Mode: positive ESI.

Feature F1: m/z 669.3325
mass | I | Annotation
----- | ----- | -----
57.071 | 14 | C4H9+
83.050 | 74 | C5H7O+
147.117 | 14 | C11H15+
175.016 | 11 | C6H8O4P+
181.027 | 100 | C5H10O5P+
189.032 | 31 | C7H10O4P+
227.047 | 27 | C10H12O4P+
241.063 | 9 | C11H14O4P+
283.111 | 13 | C14H20O4P+
313.121 | 57 | C15H22O5P+
369.184 | 56 | C19H30O5P+
557.209 | 15 | C26H39O9P2+ (loss of C8H16)
613.271 | 44 | C30H47O9P2+ (loss of C4H8)
669.333 | 76 | precursor
Result: Ion C34H55O9P2+, likely [M+H]+ of C34H54O9P2; structure open. Elutes at 4.8 min.
Chance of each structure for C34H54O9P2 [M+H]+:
COP(=O)(OCC1(CO)COP(=O)(Oc2ccc(C(C)(C)C)cc2C(C)(C)C)OC1)Oc1ccc(C(C)(C)C)cc1C(C)(C)C (in silico), p=0.19
not listed, p=0.81

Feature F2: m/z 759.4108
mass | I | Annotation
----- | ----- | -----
59.061 | 44 | C2H7N2+
72.082 | 8 | C4H10N+
88.113 | 100 | C5H14N+
89.108 | 4 | 
89.116 | 27 | 
184.074 | 6 | 
691.316 | 8 | 
Result: Best ion formula, uncertain: C37H65N2O10P2+. Another ion of the same compound would help confirm this. Elutes at 4.9 min.

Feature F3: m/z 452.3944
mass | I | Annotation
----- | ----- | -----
57.071 | 7 | C4H9+
59.061 | 12 | 
73.029 | 6 | C3H5O2+
85.102 | 4 | 
89.061 | 100 | 
90.064 | 5 | 
91.932 | 5 | 
103.040 | 6 | C4H7O3+
107.071 | 5 | C4H11O3+
133.086 | 44 | 
145.123 | 4 | 
155.071 | 6 | C8H11O3+
239.149 | 79 | C10H23O6+
435.367 | 4 | 
Result: Tentatively CCCCCCCCCCCCCCOCCOCCOCCOCCOCCO or a related isomer (C24H50O6, [M+NH4]+). Class: Organooxygen compounds. Elutes at 4.9 min.
Chance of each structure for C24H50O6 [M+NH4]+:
CCCCCCCCCCCCCCOCCOCCOCCOCCOCCO, p=0.56
not listed, p=0.44

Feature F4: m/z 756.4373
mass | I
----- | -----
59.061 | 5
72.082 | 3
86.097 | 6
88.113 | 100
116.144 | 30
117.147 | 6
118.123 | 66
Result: Candidate ion formulas, none certain: C35H66NO16+, score 0.27. Small ions: 118.123 C6H16NO+, 116.144 C7H18N+, 88.113 C5H14N+, 86.097 C5H12N+, 59.061 C2H7N2+. Elutes at 4.8 min.

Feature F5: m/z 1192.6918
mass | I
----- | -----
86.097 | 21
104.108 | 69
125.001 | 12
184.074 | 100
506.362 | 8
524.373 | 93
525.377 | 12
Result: Small ions: 104.108 C5H14NO+, 86.097 C5H12N+. Elutes at 4.9 min.

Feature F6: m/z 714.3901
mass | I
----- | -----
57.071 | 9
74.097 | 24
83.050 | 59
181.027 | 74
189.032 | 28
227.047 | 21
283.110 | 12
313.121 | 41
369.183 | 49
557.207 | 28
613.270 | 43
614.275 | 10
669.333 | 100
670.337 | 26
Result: Mass differences fit C2H7N to 669.333. Small ions: 74.097 C4H12N+, 57.071 C4H9+. Elutes at 4.8 min.

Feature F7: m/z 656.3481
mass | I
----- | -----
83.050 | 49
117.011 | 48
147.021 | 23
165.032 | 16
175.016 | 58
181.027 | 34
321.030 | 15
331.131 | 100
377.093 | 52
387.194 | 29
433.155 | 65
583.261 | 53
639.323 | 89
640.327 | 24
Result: Mass differences fit NH3 to 639.323. Elutes at 4.8 min.

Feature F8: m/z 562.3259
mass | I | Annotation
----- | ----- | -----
59.061 | 7 | 
86.097 | 23 | C5H12N+
91.928 | 4 | 
91.934 | 9 | 
104.108 | 100 | C5H14NO+
503.257 | 18 | C23H45KO7P+ (loss of C3H9N)
562.330 | 40 | precursor
Result: A weak lead: LPC 18:0, C26H54NO7P, [M+K]+. Elutes at 4.9 min.

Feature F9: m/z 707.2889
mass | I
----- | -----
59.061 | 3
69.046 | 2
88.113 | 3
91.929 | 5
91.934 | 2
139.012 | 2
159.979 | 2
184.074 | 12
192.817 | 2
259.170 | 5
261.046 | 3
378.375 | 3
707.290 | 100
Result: Small ions: 88.113 C5H14N+, 69.046 C3H5N2+, 59.061 C2H7N2+. Elutes at 4.8 min.

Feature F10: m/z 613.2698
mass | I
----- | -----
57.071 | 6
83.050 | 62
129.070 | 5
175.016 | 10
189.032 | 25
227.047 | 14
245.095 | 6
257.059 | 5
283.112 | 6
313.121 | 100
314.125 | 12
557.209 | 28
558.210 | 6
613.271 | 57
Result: Mass differences fit C4H8 to 557.209. Small ions: 129.070 C10H9+, 57.071 C4H9+. Elutes at 4.8 min.

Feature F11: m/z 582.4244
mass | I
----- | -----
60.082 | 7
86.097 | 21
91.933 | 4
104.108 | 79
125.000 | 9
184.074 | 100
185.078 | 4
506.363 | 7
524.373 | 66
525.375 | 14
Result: Small ions: 104.108 C5H14NO+, 86.097 C5H12N+, 60.082 C3H10N+. Elutes at 4.9 min.

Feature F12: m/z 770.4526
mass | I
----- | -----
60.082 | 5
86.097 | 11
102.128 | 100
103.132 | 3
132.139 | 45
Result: Small ions: 132.139 C7H18NO+, 102.128 C6H16N+, 86.097 C5H12N+, 60.082 C3H10N+. Elutes at 4.8 min.

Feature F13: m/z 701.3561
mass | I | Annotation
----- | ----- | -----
57.071 | 14 | C4H9+
83.050 | 52 | C5H7O+
127.016 | 100 | C2H8O4P+
181.027 | 24 | C5H10O5P+
189.032 | 18 | C7H10O4P+
227.068 | 59 | C7H16O6P+
251.047 | 39 | 
307.111 | 25 | 
313.121 | 13 | C15H22O5P+
363.174 | 32 | 
575.351 | 22 | 
669.333 | 15 | C34H55O9P2+ (loss of CH4O)
670.341 | 13 | C34H56O9P2+•
701.359 | 49 | precursor
Result: Ion C35H59O10P2+, likely [M+H]+ of C35H58O10P2; structure open. Elutes at 4.9 min.
Chance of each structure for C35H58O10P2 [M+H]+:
COP(=O)(OC)OCC(CO)(CO)COP(=O)(Oc1ccc(C(C)(C)C)cc1C(C)(C)C)Oc1ccc(C(C)(C)C)cc1C(C)(C)C (in silico), p=0.20
not listed, p=0.80

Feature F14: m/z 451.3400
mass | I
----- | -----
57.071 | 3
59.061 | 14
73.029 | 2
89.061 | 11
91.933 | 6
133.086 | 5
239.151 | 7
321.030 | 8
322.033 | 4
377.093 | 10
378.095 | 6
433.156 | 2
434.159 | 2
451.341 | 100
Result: Small ions: 89.061 C4H9O2+, 73.029 C3H5O2+, 59.061 C2H7N2+, 57.071 C4H9+. Elutes at 4.8 min.

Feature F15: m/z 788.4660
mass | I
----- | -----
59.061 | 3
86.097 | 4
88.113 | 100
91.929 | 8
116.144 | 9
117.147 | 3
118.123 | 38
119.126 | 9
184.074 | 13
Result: Small ions: 118.123 C6H16NO+, 116.144 C7H18N+, 88.113 C5H14N+. Elutes at 4.9 min.

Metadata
Sample origin: Homo sapiens
Instrument: Q-Exactive
Preparation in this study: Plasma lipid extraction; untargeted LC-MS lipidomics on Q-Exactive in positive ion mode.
Method: positive mode LC-MS, Q-Exactive
Clinical group: early-stage lung cancer
Material: plasma
Dataset: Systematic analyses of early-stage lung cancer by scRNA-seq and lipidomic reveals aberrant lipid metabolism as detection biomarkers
